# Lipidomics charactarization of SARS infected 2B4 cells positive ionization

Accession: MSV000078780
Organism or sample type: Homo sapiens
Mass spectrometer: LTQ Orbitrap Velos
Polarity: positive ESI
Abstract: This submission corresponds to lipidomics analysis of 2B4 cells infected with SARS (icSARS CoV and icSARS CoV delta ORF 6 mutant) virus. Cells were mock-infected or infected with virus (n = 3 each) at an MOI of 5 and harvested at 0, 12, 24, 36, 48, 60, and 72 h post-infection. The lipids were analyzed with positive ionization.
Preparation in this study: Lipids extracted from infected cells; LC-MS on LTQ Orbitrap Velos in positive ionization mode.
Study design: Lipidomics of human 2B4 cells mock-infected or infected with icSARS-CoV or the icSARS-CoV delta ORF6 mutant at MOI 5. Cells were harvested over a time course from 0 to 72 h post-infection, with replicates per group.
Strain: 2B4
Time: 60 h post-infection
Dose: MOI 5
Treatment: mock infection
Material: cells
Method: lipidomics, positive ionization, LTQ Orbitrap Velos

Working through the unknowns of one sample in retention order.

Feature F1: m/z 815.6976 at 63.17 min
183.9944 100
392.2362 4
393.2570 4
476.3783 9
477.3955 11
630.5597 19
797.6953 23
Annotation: Ion formula probably C47H96N2O6P+. This scan alone may not settle the call.

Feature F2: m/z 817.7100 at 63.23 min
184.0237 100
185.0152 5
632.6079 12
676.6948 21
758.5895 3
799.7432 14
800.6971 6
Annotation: Ion formula probably C47H98N2O6P+. This scan alone may not settle the call.

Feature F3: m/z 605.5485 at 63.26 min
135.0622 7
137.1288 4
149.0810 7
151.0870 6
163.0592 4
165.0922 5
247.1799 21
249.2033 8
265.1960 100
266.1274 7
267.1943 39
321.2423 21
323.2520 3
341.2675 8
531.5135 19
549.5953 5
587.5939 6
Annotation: Ion C39H73O4+, likely [M+H-H2O]+ of C39H74O5; structure open. This scan alone may not settle the call.
Fragment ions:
- 149.0810: C6H13O4+
- 165.0922: C10H13O2+
- 249.2033: C13H29O4+
- 265.1960: C20H25+
- 267.1943: C16H27O3+
- 321.2423: C20H33O3+
- 341.2675: C20H37O4+
- 531.5135: C36H67O2+ (loss of C3H6O2)

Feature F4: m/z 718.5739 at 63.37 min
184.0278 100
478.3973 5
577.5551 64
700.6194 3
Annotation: Ion formula probably C40H81NO7P+. This scan alone may not settle the call.
Fragment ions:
- 478.3973: C26H57NO4P+
- 577.5551: C38H73O3+

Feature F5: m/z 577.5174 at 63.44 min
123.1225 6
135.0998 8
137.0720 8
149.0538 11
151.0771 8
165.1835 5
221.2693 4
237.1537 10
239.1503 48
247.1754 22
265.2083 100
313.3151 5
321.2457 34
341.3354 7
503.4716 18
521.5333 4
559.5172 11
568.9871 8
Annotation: Ion formula probably C37H69O4+. This scan alone may not settle the call. Some main peaks are unassigned, so the spectrum may be mixed.

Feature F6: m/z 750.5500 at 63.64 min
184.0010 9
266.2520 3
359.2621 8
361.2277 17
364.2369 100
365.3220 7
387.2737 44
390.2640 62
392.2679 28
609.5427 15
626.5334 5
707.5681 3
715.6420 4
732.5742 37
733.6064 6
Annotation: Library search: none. Formula candidates: C43H76NO9+ (score 0.22, explains 75%).

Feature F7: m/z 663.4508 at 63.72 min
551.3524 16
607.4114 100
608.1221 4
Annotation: The ion is C42H64O4P+. This scan alone may not settle the call.

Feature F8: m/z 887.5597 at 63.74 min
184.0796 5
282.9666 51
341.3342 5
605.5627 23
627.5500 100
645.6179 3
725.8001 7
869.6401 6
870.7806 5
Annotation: Ion C45H85NaO13P+, likely [M+Na]+ of C45H85O13P; structure open. Likely class: Glycerophospholipids. This scan alone may not settle the call.

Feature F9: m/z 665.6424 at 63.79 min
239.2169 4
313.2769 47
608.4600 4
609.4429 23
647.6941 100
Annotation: Ion formula probably C43H85O4+. Some main peaks are unassigned, so the spectrum may be mixed.

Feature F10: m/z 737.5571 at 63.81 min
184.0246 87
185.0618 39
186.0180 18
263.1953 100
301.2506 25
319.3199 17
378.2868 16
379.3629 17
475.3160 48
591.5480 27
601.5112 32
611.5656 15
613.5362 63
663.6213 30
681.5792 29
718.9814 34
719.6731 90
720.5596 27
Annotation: Ion formula probably C42H78N2O6P+. This scan alone may not settle the call.

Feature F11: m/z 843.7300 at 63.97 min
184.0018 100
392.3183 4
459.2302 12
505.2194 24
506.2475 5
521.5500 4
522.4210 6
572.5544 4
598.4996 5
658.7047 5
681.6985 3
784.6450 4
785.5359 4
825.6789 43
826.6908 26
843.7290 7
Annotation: Ion formula probably C49H100N2O6P+. This scan alone may not settle the call.

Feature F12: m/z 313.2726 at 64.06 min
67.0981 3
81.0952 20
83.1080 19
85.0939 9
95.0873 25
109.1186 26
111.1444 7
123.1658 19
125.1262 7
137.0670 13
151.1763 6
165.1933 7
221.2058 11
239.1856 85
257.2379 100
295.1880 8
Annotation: Ion formula probably C19H37O3+. This scan alone may not settle the call. Some main peaks are unassigned, so the spectrum may be mixed.

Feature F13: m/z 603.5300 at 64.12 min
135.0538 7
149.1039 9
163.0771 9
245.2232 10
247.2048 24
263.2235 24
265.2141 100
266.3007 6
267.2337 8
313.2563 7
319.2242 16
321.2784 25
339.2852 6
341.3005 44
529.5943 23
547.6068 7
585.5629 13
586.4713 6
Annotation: Ion formula probably C39H71O4+.
Fragment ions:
- 245.2232: C18H29+
- 247.2048: C17H27O+
- 263.2235: C14H31O4+
- 265.2141: C17H29O2+
- 267.2337: C17H31O2+
- 319.2242: C20H31O3+
- 321.2784: C21H37O2+
- 339.2852: C21H39O3+
- 341.3005: C21H41O3+

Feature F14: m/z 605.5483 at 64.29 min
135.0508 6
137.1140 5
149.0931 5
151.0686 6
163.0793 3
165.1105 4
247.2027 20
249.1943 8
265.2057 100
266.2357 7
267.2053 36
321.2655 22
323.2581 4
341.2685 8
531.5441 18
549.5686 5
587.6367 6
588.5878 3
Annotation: Ion formula probably C39H73O4+. This scan alone may not settle the call.

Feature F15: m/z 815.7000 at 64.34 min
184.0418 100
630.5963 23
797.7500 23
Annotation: Tentatively the lipid SM 42:1;O2 (C47H95N2O6P, [M+H]+). This scan alone may not settle the call.

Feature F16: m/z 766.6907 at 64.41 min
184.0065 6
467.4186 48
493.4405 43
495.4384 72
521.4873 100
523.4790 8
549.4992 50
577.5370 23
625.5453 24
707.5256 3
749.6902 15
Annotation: Ion formula probably C47H92NO6+.
Fragment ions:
- 495.4384: C31H59O4+
- 521.4873: C34H65O3+
- 625.5453: C38H73O6+

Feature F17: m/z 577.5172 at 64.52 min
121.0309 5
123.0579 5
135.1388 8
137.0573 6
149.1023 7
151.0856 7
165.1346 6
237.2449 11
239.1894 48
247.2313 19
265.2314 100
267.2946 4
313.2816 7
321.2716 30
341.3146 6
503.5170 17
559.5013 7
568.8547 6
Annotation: Ion formula probably C37H69O4+. This scan alone may not settle the call. Some main peaks are unassigned, so the spectrum may be mixed.

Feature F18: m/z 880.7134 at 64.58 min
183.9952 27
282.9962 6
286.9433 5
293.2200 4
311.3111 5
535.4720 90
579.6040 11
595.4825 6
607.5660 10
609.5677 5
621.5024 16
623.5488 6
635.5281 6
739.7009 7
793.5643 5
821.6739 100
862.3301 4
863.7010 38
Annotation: Probably PC O-44:4, C52H98NO7P, as [M+H]+. This scan alone may not settle the call.
Fragment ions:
- 535.4720: C34H63O4+
- 595.4825: C36H68O4P+
- 607.5660: C39H75O4+
- 623.5488: C39H76O3P+
- 739.7009: C50H91O3+
- 821.6739: C50H94O6P+ (loss of C2H5NO)

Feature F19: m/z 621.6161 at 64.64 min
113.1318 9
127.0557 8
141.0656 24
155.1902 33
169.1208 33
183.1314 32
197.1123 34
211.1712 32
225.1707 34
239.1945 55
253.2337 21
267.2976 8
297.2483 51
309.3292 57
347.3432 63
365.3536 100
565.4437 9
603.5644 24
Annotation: Ion formula probably C41H81O3+. This scan alone may not settle the call. Some main peaks are unassigned, so the spectrum may be mixed.

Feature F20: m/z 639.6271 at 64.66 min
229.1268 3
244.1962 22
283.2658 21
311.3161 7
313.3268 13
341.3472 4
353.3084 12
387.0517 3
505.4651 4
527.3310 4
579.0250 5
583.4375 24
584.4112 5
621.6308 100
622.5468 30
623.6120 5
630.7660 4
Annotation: Ion formula probably C41H83O4+. This scan alone may not settle the call. Some main peaks are unassigned, so the spectrum may be mixed.

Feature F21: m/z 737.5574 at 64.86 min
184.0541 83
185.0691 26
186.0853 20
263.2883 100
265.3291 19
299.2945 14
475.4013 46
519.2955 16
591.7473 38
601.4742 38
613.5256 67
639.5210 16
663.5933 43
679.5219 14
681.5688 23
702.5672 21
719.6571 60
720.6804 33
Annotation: Ion formula probably C42H78N2O6P+. This scan alone may not settle the call.

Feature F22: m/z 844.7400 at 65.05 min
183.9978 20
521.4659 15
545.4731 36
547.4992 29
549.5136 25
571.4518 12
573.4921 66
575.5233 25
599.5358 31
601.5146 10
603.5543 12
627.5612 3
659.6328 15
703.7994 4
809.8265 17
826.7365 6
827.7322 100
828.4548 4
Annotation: Ion formula probably C53H98NO6+. Likely class: Glycerolipids.
Fragment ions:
- 545.4731: C32H65O6+
- 573.4921: C37H65O4+
- 575.5233: C34H71O6+
- 599.5358: C40H71O3+
- 601.5146: C39H69O4+
- 603.5543: C36H75O6+
- 659.6328: C44H83O3+
- 826.7365: C53H96NO5+ (loss of H2O)

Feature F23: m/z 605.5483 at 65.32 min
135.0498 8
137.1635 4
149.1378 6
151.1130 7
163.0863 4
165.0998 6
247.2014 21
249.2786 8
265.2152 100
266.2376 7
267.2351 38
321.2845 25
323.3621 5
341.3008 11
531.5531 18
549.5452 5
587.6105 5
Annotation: Ion formula probably C39H73O4+.
Fragment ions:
- 151.1130: C10H15O+
- 265.2152: C17H29O2+
- 341.3008: C21H41O3+
- 531.5531: C37H71O+ (loss of C2H2O3)

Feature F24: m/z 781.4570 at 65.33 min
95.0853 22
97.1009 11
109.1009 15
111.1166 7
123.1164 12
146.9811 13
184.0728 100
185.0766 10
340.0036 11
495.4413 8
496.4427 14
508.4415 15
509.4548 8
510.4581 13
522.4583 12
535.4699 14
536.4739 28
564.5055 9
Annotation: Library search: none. No formula scored well. Fragments with one fitting formula: 111.1166 C8H15+, 97.1009 C7H13+.

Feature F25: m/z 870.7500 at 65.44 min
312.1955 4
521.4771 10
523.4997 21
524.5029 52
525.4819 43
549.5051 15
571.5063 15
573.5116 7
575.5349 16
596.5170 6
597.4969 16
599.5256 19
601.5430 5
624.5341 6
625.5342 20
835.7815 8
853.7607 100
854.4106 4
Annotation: Ion formula probably C55H100NO6+.
Fragment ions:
- 524.5029: C33H66NO3+
- 525.4819: C33H65O4+
- 549.5051: C39H65O+
- 571.5063: C38H67O3+
- 573.5116: C34H69O6+
- 575.5349: C38H71O3+
- 599.5256: C36H71O6+
- 601.5430: C36H73O6+
- 624.5341: C41H70NO3+
- 625.5342: C38H73O6+
